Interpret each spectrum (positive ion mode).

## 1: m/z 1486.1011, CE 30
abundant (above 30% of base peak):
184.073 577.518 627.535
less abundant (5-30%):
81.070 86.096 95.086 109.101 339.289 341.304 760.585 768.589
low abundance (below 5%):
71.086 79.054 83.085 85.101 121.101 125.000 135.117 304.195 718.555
Low-mass fragments fit 109.101 C8H13+, 95.086 C7H11+, 86.096 C5H12N+, 81.070 C6H9+. Retention 5.6 min.

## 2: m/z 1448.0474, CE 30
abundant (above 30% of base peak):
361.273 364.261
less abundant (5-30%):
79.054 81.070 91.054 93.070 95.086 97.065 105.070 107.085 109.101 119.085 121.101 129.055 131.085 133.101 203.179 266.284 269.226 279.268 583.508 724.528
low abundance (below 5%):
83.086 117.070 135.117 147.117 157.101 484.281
Low-mass fragments fit 133.101 C10H13+, 131.085 C10H11+, 129.055 C6H9O3+, 121.101 C9H13+, 119.085 C9H11+, 109.101 C8H13+, 107.085 C8H11+, 105.070 C8H9+, 97.065 C6H9O+, 95.086 C7H11+, 93.070 C7H9+, 91.054 C7H7+, 81.070 C6H9+, 79.054 C6H7+. Retention 5.3 min.

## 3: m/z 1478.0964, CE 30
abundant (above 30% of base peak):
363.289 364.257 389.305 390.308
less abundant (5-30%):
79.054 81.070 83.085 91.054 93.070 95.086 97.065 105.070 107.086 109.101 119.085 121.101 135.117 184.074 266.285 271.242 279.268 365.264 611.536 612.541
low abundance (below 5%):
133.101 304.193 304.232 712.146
Low-mass fragments fit 135.117 C10H15+, 121.101 C9H13+, 119.085 C9H11+, 109.101 C8H13+, 107.086 C8H11+, 105.070 C8H9+, 97.065 C6H9O+, 95.086 C7H11+, 93.070 C7H9+, 91.054 C7H7+, 83.085 C6H11+, 81.070 C6H9+, 79.054 C6H7+. Retention 5.7 min.

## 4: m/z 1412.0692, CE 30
abundant (above 30% of base peak):
184.073 [C5H15NO4P+]
less abundant (5-30%):
86.097 [C5H12N+] 125.000 [C2H6O4P+] 706.537 1412.060 [C76H153N2O16P2+ precursor]
low abundance (below 5%):
304.227 [C19H30NO2+]
Tentative composition C76H153N2O16P2+. Retention 4.8 min.

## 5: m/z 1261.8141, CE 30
abundant (above 30% of base peak):
262.253 [C18H32N+] 264.268 [C18H34N+] 628.601
less abundant (5-30%):
252.269 [C17H34N+] 274.091 [C11H16NO7+] 280.263 [C18H34NO+] 282.277 304.201 610.594 790.658 952.701
low abundance (below 5%):
109.102 149.906 233.887 250.253 [C17H32N+] 273.276 292.102 584.619 610.683 710.669 1075.937
Tentatively CCCCCCCCCC=CC(O)C(COC1OC(CO)C(OC2OC(CO)C(O)C(OC3(C(=O)O)CC(O)C(NC(C)=O)C(C(O)C(O)CO)O3)C2O)C(O)C1O)NC(=O)CCCCCCCCCCCC=CCC=CCCCCCCCCCCC or a related isomer (C65H116N2O21, [M+H]+). Class: Sphingolipids. Retention 5.2 min.

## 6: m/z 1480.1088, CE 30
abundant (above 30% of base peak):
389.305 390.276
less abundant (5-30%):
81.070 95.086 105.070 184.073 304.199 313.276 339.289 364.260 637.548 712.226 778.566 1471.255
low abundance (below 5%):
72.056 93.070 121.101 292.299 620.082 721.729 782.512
Low-mass fragments fit 105.070 C8H9+, 95.086 C7H11+, 81.070 C6H9+. Retention 5.8 min.

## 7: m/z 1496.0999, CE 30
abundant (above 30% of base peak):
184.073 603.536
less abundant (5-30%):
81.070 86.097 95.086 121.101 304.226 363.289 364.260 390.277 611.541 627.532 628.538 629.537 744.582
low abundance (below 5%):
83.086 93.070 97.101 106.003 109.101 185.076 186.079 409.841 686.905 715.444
Low-mass fragments fit 121.101 C9H13+, 95.086 C7H11+, 86.097 C5H12N+, 81.070 C6H9+. Retention 5.7 min.

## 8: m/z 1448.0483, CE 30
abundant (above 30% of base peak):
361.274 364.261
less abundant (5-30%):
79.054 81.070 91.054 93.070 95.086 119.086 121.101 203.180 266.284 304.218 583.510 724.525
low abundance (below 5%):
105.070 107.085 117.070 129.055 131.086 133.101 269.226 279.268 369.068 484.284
Low-mass fragments fit 121.101 C9H13+, 119.086 C9H11+, 95.086 C7H11+, 93.070 C7H9+, 91.054 C7H7+, 81.070 C6H9+, 79.054 C6H7+. Retention 5.3 min.

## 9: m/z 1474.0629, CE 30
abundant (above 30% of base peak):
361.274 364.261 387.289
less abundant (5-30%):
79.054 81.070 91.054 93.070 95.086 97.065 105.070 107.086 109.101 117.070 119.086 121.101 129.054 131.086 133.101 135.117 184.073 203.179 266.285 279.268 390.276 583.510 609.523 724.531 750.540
Low-mass fragments fit 135.117 C10H15+, 133.101 C10H13+, 131.086 C10H11+, 121.101 C9H13+, 119.086 C9H11+, 117.070 C9H9+, 109.101 C8H13+, 107.086 C8H11+, 105.070 C8H9+, 97.065 C6H9O+, 95.086 C7H11+, 93.070 C7H9+, 91.054 C7H7+, 81.070 C6H9+, 79.054 C6H7+. Retention 5.3 min.

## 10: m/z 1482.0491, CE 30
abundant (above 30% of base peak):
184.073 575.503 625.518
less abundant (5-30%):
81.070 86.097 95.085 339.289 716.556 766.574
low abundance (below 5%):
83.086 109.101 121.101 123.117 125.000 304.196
Low-mass fragments fit 95.085 C7H11+, 86.097 C5H12N+, 81.070 C6H9+. Retention 5.1 min.

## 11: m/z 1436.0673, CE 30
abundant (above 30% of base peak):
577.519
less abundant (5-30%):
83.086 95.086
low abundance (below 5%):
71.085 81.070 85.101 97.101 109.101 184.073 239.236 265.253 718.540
Low-mass fragments fit 95.086 C7H11+, 83.086 C6H11+. Retention 5.6 min.

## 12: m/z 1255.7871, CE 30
abundant (above 30% of base peak):
204.087 [C8H14NO5+] 264.269 [C18H34N+] 548.540
less abundant (5-30%):
84.044 [C4H6NO+] 126.055 [C6H8NO2+] 138.055 [C7H8NO2+] 144.066 [C6H10NO3+] 186.076 [C8H12NO4+] 252.268 [C17H34N+] 282.279 [C18H36NO+] 530.533 710.597 872.652 1034.701 [C54H100NO17+]
low abundance (below 5%):
304.213 [C15H30NO5+] 532.545
Tentatively GA1 d18:1/18:0, CCCCCCCCCCCCCC=CC(O)C(COC1OC(CO)C(OC2OC(CO)C(OC3OC(CO)C(O)C(OC4OC(CO)C(O)C(O)C4O)C3NC(C)=O)C(O)C2O)C(O)C1O)NC(=O)CCCCCCCCCCCCCCCCC or a related isomer (C62H114N2O23, [M+H]+). Class: Sphingolipids. Retention 4.9 min.

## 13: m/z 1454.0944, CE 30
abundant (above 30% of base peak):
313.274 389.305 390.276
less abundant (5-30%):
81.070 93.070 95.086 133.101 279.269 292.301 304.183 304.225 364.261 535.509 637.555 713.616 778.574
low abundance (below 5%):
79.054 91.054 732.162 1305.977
Low-mass fragments fit 133.101 C10H13+, 95.086 C7H11+, 93.070 C7H9+, 81.070 C6H9+. Retention 5.8 min.

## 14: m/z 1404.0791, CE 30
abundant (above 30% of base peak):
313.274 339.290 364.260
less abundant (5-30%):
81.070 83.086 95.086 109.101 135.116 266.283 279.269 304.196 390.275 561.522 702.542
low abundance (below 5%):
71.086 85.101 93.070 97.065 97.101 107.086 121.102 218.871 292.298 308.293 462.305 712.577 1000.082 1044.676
Low-mass fragments fit 135.116 C10H15+, 109.101 C8H13+, 95.086 C7H11+, 83.086 C6H11+, 81.070 C6H9+. Retention 5.8 min.

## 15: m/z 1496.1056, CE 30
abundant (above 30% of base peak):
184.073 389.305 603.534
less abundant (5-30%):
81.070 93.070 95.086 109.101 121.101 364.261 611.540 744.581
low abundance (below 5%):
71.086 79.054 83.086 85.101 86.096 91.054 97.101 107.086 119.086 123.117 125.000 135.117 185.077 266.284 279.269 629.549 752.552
Low-mass fragments fit 121.101 C9H13+, 109.101 C8H13+, 95.086 C7H11+, 93.070 C7H9+, 81.070 C6H9+. Retention 5.7 min.

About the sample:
Source: Homo sapiens
Acquired on: Thermo Q Exactive HF hybrid Orbitrap
Study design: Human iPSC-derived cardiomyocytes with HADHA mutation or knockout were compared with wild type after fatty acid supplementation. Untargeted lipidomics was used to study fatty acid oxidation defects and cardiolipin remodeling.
Treatment: fatty acid supplementation
Method: reversed phase C18, positive mode
Time: 12 days
Material: iPSC-derived cardiomyocytes
Mass range: highmz
Genotype: HADHA mutant
Project: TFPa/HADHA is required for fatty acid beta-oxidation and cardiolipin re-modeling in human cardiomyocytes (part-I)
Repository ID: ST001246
